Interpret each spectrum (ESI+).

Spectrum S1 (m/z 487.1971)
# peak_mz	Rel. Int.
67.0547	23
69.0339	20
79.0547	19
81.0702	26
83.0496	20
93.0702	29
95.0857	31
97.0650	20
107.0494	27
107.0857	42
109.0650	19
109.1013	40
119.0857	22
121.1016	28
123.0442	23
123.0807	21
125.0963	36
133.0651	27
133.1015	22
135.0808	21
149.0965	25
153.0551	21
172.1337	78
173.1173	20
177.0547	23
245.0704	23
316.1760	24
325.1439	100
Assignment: Neutral losses: C6H10O5 to 325.1439. By mass alone: 172.1337 C9H18NO2+, 153.0551 C8H9O3+, 149.0965 C10H13O+, 135.0808 C9H11O+, 123.0807 C8H11O+, 123.0442 C7H7O2+, 119.0857 C9H11+, 109.1013 C8H13+, 109.0650 C7H9O+, 107.0857 C8H11+, 107.0494 C7H7O+, 97.0650 C6H9O+, 95.0857 C7H11+, 93.0702 C7H9+, 83.0496 C5H7O+, 81.0702 C6H9+, 79.0547 C6H7+, 69.0339 C4H5O+, 67.0547 C5H7+. Observed at 257 s.

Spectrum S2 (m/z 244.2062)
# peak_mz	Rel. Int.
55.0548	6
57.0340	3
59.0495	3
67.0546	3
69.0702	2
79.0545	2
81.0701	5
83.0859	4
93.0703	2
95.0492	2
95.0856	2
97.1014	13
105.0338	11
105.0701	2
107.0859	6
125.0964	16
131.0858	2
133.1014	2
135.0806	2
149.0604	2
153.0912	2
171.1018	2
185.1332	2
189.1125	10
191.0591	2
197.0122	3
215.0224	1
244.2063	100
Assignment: Neutral losses: C3H9N to 185.1332. By mass alone: 131.0858 C10H11+, 107.0859 C8H11+, 105.0701 C8H9+, 97.1014 C7H13+, 95.0856 C7H11+, 93.0703 C7H9+, 83.0859 C6H11+, 81.0701 C6H9+, 79.0545 C6H7+, 69.0702 C5H9+, 67.0546 C5H7+, 55.0548 C4H7+. Observed at 255 s.

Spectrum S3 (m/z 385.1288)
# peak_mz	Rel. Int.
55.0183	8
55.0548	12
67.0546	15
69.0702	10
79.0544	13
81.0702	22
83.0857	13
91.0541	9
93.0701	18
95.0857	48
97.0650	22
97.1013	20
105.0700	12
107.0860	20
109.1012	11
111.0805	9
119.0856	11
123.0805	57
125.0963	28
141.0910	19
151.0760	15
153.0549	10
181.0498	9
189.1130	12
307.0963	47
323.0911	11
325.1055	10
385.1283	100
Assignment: Ranked ion formulas (unconfirmed): C21H21O7+, score 0.85. Top candidate: [M+H]+ of C21H20O7. Under C21H21O7+: main product ions: 323.0911 C19H15O5+, 307.0963 C19H15O4+, 181.0498 C9H9O4+, 153.0549 C8H9O3+, 151.0760 C9H11O2+, 141.0910 C8H13O2+, 123.0805 C8H11O+, 119.0856 C9H11+, 111.0805 C7H11O+, 109.1012 C8H13+, 107.0860 C8H11+, 105.0700 C8H9+, 97.1013 C7H13+, 97.0650 C6H9O+, 95.0857 C7H11+, 93.0701 C7H9+, 91.0541 C7H7+, 83.0857 C6H11+, 81.0702 C6H9+, 79.0544 C6H7+, 69.0702 C5H9+, 67.0546 C5H7+, 55.0548 C4H7+, 55.0183 C3H3O+. Observed at 255 s.

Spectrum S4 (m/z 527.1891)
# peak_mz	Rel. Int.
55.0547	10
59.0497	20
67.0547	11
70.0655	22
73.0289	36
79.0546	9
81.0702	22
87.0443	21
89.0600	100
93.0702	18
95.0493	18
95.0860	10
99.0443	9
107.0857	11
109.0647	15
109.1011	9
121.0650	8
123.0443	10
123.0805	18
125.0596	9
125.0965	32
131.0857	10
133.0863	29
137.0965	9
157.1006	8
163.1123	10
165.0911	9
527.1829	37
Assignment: By mass alone: 163.1123 C11H15O+, 157.1006 C12H13+, 137.0965 C9H13O+, 131.0857 C10H11+, 123.0805 C8H11O+, 123.0443 C7H7O2+, 121.0650 C8H9O+, 109.1011 C8H13+, 107.0857 C8H11+, 99.0443 C5H7O2+, 95.0860 C7H11+, 95.0493 C6H7O+, 93.0702 C7H9+, 89.0600 C4H9O2+, 87.0443 C4H7O2+, 81.0702 C6H9+, 79.0546 C6H7+, 73.0289 C3H5O2+, 70.0655 C4H8N+, 67.0547 C5H7+, 59.0497 C3H7O+, 55.0547 C4H7+. Possible markers: 89.0600 (polyethylene glycol unit), 70.0655 (proline immonium). Observed at 257 s.

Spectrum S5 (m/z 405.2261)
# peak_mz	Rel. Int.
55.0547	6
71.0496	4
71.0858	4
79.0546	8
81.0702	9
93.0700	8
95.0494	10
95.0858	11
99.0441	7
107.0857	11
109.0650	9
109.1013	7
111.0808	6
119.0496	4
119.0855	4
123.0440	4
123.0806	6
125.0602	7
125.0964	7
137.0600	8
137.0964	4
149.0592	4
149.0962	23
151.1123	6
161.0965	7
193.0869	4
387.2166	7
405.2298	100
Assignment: Neutral losses: H2O to 387.2166. By mass alone: 151.1123 C10H15O+, 149.0962 C10H13O+, 137.0964 C9H13O+, 125.0602 C7H9O2+, 123.0806 C8H11O+, 119.0855 C9H11+, 111.0808 C7H11O+, 109.1013 C8H13+, 109.0650 C7H9O+, 107.0857 C8H11+, 99.0441 C5H7O2+, 95.0858 C7H11+, 95.0494 C6H7O+, 93.0700 C7H9+, 81.0702 C6H9+, 79.0546 C6H7+, 71.0858 C5H11+, 71.0496 C4H7O+, 55.0547 C4H7+. Observed at 255 s.

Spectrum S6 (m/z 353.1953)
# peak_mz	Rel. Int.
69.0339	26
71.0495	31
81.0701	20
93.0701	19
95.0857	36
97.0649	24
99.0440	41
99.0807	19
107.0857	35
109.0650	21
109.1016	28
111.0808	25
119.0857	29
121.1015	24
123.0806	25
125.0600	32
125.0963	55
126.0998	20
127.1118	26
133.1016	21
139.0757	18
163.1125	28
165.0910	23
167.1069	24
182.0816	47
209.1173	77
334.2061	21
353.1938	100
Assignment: By mass alone: 163.1125 C11H15O+, 127.1118 C8H15O+, 125.0600 C7H9O2+, 123.0806 C8H11O+, 119.0857 C9H11+, 111.0808 C7H11O+, 109.1016 C8H13+, 109.0650 C7H9O+, 107.0857 C8H11+, 99.0807 C6H11O+, 99.0440 C5H7O2+, 97.0649 C6H9O+, 95.0857 C7H11+, 93.0701 C7H9+, 81.0701 C6H9+, 71.0495 C4H7O+, 69.0339 C4H5O+. Observed at 256 s.

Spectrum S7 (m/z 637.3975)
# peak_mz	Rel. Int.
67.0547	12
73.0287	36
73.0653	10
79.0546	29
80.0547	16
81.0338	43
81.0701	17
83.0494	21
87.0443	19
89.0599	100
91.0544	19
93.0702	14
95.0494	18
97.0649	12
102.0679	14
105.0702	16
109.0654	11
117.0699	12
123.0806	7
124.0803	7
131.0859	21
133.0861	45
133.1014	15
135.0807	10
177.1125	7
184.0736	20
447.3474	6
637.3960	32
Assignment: By mass alone: 135.0807 C9H11O+, 131.0859 C10H11+, 123.0806 C8H11O+, 117.0699 C9H9+, 109.0654 C7H9O+, 105.0702 C8H9+, 97.0649 C6H9O+, 95.0494 C6H7O+, 93.0702 C7H9+, 91.0544 C7H7+, 89.0599 C4H9O2+, 87.0443 C4H7O2+, 83.0494 C5H7O+, 81.0701 C6H9+, 81.0338 C5H5O+, 79.0546 C6H7+, 73.0653 C4H9O+, 73.0287 C3H5O2+, 67.0547 C5H7+. Possible markers: 91.0544 (benzyl or tropylium), 89.0599 (polyethylene glycol unit). Ranked ion formulas (unconfirmed): C35H57O10+, score 0.13. Observed at 256 s.

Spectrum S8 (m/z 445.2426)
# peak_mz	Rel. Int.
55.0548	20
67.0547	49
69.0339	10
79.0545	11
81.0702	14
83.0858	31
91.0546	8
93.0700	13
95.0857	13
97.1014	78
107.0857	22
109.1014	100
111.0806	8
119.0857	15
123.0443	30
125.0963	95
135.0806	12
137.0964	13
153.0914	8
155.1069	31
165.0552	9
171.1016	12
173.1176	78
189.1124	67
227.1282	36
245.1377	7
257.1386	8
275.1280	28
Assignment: Ion C22H37O9+, likely [M+H]+ of C22H36O9; structure open. Observed at 257 s.
Peaks:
55.0548 C4H7+
67.0547 C5H7+
69.0339 C4H5O+
79.0545 C6H7+
81.0702 C6H9+
83.0858 C6H11+
91.0546 C7H7+
93.0700 C7H9+
95.0857 C7H11+
97.1014 C7H13+
107.0857 C8H11+
109.1014 C8H13+
111.0806 C7H11O+
119.0857 C9H11+
123.0443 C7H7O2+
135.0806 C9H11O+
137.0964 C9H13O+
153.0914 C9H13O2+
155.1069 C9H15O2+
165.0552 C9H9O3+
171.1016 C9H15O3+
173.1176 C9H17O3+
189.1124 C9H17O4+
227.1282 C12H19O4+
245.1377 C12H21O5+
257.1386 C13H21O5+ loss of C9H16O4

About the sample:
Mass spectrometer: Q Exactive
Study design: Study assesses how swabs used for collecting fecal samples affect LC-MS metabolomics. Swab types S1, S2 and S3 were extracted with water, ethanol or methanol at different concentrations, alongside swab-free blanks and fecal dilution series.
Method: C18 RP-UHPLC Q Exactive positive
Run type: blank
Project: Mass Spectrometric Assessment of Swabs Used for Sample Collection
Keywords: Swab, metabolomics, GNPS, feces
